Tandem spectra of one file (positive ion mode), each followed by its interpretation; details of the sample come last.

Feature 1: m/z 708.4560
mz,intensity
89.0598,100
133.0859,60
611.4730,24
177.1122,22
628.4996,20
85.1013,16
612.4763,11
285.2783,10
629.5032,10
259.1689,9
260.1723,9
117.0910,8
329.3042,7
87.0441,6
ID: Likely formula C32H66O13S ([M+NH4]+, ion C32H70NO13S+). Likely class: Organic sulfuric acids and derivatives. It comes off at 6.4 min.
Peaks:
m/z 85.1013 C6H13+
m/z 87.0441 C4H7O2+
m/z 89.0598 C4H9O2+
m/z 117.0910 C6H13O2+
m/z 133.0859 C6H13O3+
m/z 177.1122 C8H17O4+
m/z 259.1689 C17H23O2+
m/z 285.2783 C18H37O2+
m/z 329.3042 C20H41O3+
m/z 611.4730 C32H67O10+ loss of H3NO3S
Structure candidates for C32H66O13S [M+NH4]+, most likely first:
CCCCCCCCCCCCCCOCCOCCOCCOCCOCCOCCOCCOCCOCCOS(=O)(=O)O, p=0.50
none of these, p=0.50

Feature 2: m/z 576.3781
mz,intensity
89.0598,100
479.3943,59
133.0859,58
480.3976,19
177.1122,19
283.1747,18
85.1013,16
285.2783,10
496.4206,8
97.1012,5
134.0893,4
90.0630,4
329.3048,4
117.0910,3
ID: [M+NH4]+ of C26H54O10S; a weak lead is CCCCCCCCCCCCCCOCCOCCOCCOCCOCCOCCOS(=O)(=O)O or something close to it. Likely class: Organic sulfuric acids and derivatives. It comes off at 6.4 min.
Peaks:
m/z 85.1013 C6H13+
m/z 89.0598 C4H9O2+
m/z 97.1012 C7H13+
m/z 133.0859 C6H13O3+
m/z 177.1122 C8H17O4+
m/z 283.1747 C12H27O7+
m/z 285.2783 C18H37O2+
m/z 479.3943 C26H55O7+ loss of H3NO3S
Structure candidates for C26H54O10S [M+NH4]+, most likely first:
CCCCCCCCCCCCCCOCCOCCOCCOCCOCCOCCOS(=O)(=O)O, p=0.54
none of these, p=0.46

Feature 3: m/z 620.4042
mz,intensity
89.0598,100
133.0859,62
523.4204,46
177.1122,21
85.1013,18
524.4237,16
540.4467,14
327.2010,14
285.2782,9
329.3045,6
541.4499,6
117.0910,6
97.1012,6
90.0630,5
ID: Likely CCCCCCCCCCCCCCOCCOCCOCCOCCOCCOCCOCCOS(=O)(=O)O or a close isomer (C28H58O11S, [M+NH4]+). Likely class: Organic sulfuric acids and derivatives. It comes off at 6.4 min.
Peaks:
m/z 85.1013 C6H13+
m/z 89.0598 C4H9O2+
m/z 97.1012 C7H13+
m/z 117.0910 C6H13O2+
m/z 133.0859 C6H13O3+
m/z 177.1122 C8H17O4+
m/z 285.2782 C18H37O2+
m/z 327.2010 C14H31O8+
m/z 329.3045 C20H41O3+
m/z 523.4204 C28H59O8+ loss of H3NO3S
Structure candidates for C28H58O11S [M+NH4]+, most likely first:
CCCCCCCCCCCCCCOCCOCCOCCOCCOCCOCCOCCOS(=O)(=O)O, p=0.71
none of these, p=0.29

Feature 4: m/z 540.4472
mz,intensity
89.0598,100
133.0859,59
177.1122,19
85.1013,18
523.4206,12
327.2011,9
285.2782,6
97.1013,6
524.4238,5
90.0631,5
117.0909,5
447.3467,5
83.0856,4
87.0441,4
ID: [M+NH4]+ of C28H58O8; a weak lead is CCCCCCCCCCCCCCOCCOCCOCCOCCOCCOCCOCCO or something close to it. Likely class: Organooxygen compounds. It comes off at 6.4 min.
Peaks:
m/z 83.0856 C6H11+
m/z 85.1013 C6H13+
m/z 87.0441 C4H7O2+
m/z 97.1013 C7H13+
m/z 117.0909 C6H13O2+
m/z 285.2782 C18H37O2+
m/z 327.2011 C14H31O8+
m/z 523.4206 C28H59O8+ loss of NH3
Structure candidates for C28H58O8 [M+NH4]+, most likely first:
CCCCCCCCCCCCCCOCCOCCOCCOCCOCCOCCOCCO, p=0.53
none of these, p=0.47

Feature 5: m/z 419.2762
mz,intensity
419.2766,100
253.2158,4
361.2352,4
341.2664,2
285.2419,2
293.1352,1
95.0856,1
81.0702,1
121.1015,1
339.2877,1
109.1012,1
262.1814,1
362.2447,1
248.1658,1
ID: Ion formula probably C23H40NaO5+. This scan alone may not settle the call. It comes off at 6.6 min.
Peaks:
m/z 81.0702 C6H9+
m/z 95.0856 C7H11+
m/z 109.1012 C8H13+
m/z 253.2158 C16H29O2+
m/z 285.2419 C17H33O3+
m/z 293.1352 C14H22NaO5+
m/z 361.2352 C20H34NaO4+ loss of C3H6O
m/z 419.2766 C23H40NaO5+ precursor

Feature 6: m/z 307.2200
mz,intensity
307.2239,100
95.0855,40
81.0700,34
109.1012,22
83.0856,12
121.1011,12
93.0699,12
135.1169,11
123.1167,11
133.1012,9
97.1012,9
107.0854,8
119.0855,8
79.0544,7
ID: Low-mass fragments fit 133.1012 C10H13+, 119.0855 C9H11+, 109.1012 C8H13+, 107.0854 C8H11+, 97.1012 C7H13+, 95.0855 C7H11+, 93.0699 C7H9+, 83.0856 C6H11+, 81.0700 C6H9+, 79.0544 C6H7+. Formula candidates: C18H31N2S+ (97% of fragment height). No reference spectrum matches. It comes off at 6.4 min.

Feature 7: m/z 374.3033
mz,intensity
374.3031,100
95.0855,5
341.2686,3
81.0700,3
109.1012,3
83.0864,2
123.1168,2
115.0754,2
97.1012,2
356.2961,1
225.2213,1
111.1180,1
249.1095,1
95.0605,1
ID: Low-mass fragments fit 109.1012 C8H13+, 97.1012 C7H13+, 95.0855 C7H11+, 95.0605 C5H7N2+, 83.0864 C6H11+, 81.0700 C6H9+. No confident formula. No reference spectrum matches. It comes off at 6.5 min.

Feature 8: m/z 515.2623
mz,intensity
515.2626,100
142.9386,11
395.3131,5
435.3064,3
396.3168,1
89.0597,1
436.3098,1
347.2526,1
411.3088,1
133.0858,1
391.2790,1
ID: Losses from the precursor: SO3 to 435.3064. Low-mass fragments fit 89.0597 C4H9O2+. No confident formula. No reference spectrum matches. It comes off at 6.3 min.

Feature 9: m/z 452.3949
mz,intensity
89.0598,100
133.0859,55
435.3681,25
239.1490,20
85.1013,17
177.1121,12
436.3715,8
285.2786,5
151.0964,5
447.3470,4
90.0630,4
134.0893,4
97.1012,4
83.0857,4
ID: [M+NH4]+ of C24H50O6; a weak lead is CCCCCCCCCCCCCCOCCOCCOCCOCCOCCO or something close to it. It comes off at 6.4 min.
Peaks:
m/z 85.1013 C6H13+
m/z 151.0964 C6H15O4+
m/z 239.1490 C10H23O6+
m/z 435.3681 C24H51O6+ loss of NH3
Structure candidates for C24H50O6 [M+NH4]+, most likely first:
CCCCCCCCCCCCCCOCCOCCOCCOCCOCCO, p=0.34
none of these, p=0.66

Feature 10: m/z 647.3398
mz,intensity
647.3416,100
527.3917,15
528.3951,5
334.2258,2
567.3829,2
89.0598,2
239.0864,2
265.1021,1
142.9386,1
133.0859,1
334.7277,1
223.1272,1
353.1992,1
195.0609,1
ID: Losses from the precursor: SO3 to 567.3829. Low-mass fragments fit 89.0598 C4H9O2+. No confident formula. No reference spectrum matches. It comes off at 6.4 min.

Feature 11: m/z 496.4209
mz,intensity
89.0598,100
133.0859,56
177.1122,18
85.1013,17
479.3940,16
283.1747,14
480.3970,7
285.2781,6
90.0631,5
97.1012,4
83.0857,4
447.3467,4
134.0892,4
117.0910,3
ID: [M+NH4]+ of C26H54O7; a weak lead is 3,6,9,12,15,18-Hexaoxadotriacontan-1-ol, CCCCCCCCCCCCCCOCCOCCOCCOCCOCCOCCO or something close to it. Likely class: Organooxygen compounds. It comes off at 6.4 min.
Peaks:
m/z 83.0857 C6H11+
m/z 85.1013 C6H13+
m/z 97.1012 C7H13+
m/z 283.1747 C12H27O7+
m/z 479.3940 C26H55O7+ loss of NH3
Structure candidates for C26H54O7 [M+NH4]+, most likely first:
3,6,9,12,15,18-Hexaoxadotriacontan-1-ol, CCCCCCCCCCCCCCOCCOCCOCCOCCOCCOCCO, p=0.59
none of these, p=0.41

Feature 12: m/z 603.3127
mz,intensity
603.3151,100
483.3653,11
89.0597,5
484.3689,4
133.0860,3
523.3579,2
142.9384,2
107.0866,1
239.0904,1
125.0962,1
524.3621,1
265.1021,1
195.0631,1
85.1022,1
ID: Losses from the precursor: SO3 to 523.3579. Low-mass fragments fit 89.0597 C4H9O2+, 85.1022 C6H13+. Often a marker: 89.0597 (polyethylene glycol unit); isomers are possible. No confident formula. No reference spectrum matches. It comes off at 6.5 min.

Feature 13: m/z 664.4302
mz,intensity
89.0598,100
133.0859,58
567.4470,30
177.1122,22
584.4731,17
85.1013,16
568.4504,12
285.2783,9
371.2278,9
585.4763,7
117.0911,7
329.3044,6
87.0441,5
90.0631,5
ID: [M+NH4]+ of C30H62O12S; a weak lead is CCCCCCCCCCCCCCOCCOCCOCCOCCOCCOCCOCCOCCOS(=O)(=O)O or something close to it. Likely class: Organic sulfuric acids and derivatives. It comes off at 6.4 min.
Peaks:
m/z 85.1013 C6H13+
m/z 87.0441 C4H7O2+
m/z 89.0598 C4H9O2+
m/z 117.0911 C6H13O2+
m/z 133.0859 C6H13O3+
m/z 177.1122 C8H17O4+
m/z 285.2783 C18H37O2+
m/z 329.3044 C20H41O3+
m/z 371.2278 C16H35O9+
m/z 567.4470 C30H63O9+ loss of H3NO3S
Structure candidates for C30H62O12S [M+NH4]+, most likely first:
CCCCCCCCCCCCCCOCCOCCOCCOCCOCCOCCOCCOCCOS(=O)(=O)O, p=0.69
none of these, p=0.31

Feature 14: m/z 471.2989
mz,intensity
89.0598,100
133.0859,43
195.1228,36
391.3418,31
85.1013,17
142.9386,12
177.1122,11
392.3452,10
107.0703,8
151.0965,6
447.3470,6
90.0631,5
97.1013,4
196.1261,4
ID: [M+H]+ of C22H46O8S; a weak lead is CCCCCCCCCCCCCCOCCOCCOCCOCCOS(=O)(=O)O or something close to it. Likely class: Organic sulfuric acids and derivatives. It comes off at 6.4 min.
Peaks:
m/z 85.1013 C6H13+
m/z 89.0598 C4H9O2+
m/z 97.1013 C7H13+
m/z 107.0703 C4H11O3+
m/z 133.0859 C6H13O3+
m/z 151.0965 C6H15O4+
m/z 177.1122 C8H17O4+
m/z 195.1228 C8H19O5+
m/z 391.3418 C22H47O5+ loss of SO3
Structure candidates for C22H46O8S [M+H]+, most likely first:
CCCCCCCCCCCCCCOCCOCCOCCOCCOS(=O)(=O)O, p=0.53
none of these, p=0.47

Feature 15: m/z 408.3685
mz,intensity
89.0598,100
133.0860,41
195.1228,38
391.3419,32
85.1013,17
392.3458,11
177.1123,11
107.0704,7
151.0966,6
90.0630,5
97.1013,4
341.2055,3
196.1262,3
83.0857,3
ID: [M+NH4]+ of C22H46O5; a weak lead is 2-[2-[2-(2-tetradecoxyethoxy)ethoxy]ethoxy]ethanol, CCCCCCCCCCCCCCOCCOCCOCCOCCO or something close to it. Likely class: Organooxygen compounds. It comes off at 6.3 min.
Peaks:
m/z 85.1013 C6H13+
m/z 107.0704 C4H11O3+
m/z 151.0966 C6H15O4+
m/z 195.1228 C8H19O5+
m/z 391.3419 C22H47O5+ loss of NH3
Structure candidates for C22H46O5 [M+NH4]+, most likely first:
2-[2-[2-(2-tetradecoxyethoxy)ethoxy]ethoxy]ethanol, CCCCCCCCCCCCCCOCCOCCOCCOCCO, p=0.40
none of these, p=0.60

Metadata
Organisms in the study include: Homo sapiens, Propionibacterium acnes
Acquired on: Q Exactive
Preparation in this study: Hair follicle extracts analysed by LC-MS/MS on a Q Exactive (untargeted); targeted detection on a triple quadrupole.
Material: hair follicle extract
Dataset: hair follicles propimycin detection
